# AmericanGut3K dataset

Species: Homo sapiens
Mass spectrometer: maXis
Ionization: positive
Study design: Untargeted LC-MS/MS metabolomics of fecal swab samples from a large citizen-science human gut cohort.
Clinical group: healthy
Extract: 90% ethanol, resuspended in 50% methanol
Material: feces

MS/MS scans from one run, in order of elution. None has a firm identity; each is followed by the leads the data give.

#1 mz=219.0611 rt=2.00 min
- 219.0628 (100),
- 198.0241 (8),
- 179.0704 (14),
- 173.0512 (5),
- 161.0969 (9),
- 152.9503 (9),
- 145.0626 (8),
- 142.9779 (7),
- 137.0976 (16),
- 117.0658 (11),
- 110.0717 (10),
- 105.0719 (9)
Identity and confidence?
Best ion formula, uncertain: C10H12NaO4+. Another ion of the same compound would help confirm this.

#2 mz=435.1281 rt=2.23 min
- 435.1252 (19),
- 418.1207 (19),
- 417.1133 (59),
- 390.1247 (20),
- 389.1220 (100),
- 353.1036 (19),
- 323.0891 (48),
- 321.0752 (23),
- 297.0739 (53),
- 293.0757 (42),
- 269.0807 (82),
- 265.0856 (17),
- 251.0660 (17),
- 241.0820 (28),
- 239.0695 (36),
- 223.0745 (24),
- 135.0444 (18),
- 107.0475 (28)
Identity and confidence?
Best ion formula, uncertain: C22H19N4O6+. Confidence 0.54.
Fragment ions: 107.0475 C7H7O+; 223.0745 C15H11O2+; 239.0695 C15H11O3+ loss of C7H8N4O3; 241.0820 C13H11N3O2+•; 251.0660 C14H9N3O2+•; 265.0856 C20H11N+•; 269.0807 C17H9N4+ loss of C5H10O6; 293.0757 C13H13N2O6+ loss of C9H6N2; 389.1220 C21H17N4O4+ loss of CH2O2; 435.1252 C22H19N4O6+ precursor

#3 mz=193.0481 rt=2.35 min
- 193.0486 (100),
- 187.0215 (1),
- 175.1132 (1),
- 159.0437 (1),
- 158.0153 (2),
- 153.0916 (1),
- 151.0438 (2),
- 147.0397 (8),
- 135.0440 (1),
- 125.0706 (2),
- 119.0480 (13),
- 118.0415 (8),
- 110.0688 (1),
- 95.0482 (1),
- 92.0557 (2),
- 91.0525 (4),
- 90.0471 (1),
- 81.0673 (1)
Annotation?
Ion C10H9O4+, likely [M+H]+ of C10H8O4; structure open.

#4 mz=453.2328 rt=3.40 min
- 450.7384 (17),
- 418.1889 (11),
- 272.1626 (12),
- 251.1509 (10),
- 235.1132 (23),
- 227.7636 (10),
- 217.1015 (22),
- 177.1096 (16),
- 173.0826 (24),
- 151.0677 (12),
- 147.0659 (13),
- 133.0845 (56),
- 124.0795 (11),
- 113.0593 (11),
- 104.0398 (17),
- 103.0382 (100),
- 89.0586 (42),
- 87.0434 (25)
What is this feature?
Best ion formula, uncertain: C20H37O11+. This scan alone may not settle the call. Confidence 0.80.
Fragment ions: 87.0434 C4H7O2+; 89.0586 C4H9O2+; 103.0382 C4H7O3+; 113.0593 C6H9O2+; 133.0845 C6H13O3+

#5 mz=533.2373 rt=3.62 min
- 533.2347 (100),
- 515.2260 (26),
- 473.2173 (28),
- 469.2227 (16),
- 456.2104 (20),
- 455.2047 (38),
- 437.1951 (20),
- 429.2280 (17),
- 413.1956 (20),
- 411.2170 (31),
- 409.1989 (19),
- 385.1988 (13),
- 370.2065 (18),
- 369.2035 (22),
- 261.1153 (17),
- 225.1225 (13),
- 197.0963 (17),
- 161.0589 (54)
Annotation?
Best ion formula, uncertain: C29H33N4O6+. Confidence 0.77.
Fragment ions: 161.0589 C10H9O2+; 225.1225 C11H17N2O3+; 413.1956 C25H25N4O2+ loss of C4H8O4; 429.2280 C28H31NO3+•; 455.2047 C27H27N4O3+ loss of C2H6O3; 456.2104 C24H30N3O6+ loss of C5H3N; 469.2227 C28H29N4O3+ loss of CH2O2 + H2O; 515.2260 C29H31N4O5+ loss of H2O; 533.2347 C29H33N4O6+ precursor

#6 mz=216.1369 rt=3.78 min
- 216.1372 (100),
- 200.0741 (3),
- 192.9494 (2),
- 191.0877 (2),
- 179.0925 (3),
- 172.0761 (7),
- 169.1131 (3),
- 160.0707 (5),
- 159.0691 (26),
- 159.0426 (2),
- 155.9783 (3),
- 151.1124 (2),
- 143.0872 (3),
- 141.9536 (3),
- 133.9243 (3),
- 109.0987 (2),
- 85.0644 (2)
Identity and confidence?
Best ion formula, uncertain: C14H18NO+.

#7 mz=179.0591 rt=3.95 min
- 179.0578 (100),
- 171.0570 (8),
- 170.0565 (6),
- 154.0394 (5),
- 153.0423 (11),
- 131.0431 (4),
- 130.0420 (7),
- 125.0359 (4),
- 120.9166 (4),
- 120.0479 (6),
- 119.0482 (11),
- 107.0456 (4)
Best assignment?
Composition C12H7N2+; not identified further. May be an in-source fragment.

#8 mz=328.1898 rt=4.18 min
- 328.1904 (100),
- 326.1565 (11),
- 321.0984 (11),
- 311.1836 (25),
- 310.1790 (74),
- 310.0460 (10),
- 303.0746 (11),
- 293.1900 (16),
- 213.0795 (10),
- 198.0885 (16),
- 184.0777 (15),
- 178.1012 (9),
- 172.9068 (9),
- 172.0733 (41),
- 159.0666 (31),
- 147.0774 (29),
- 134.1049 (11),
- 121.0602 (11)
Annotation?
Best ion formula, uncertain: C20H26NO3+.
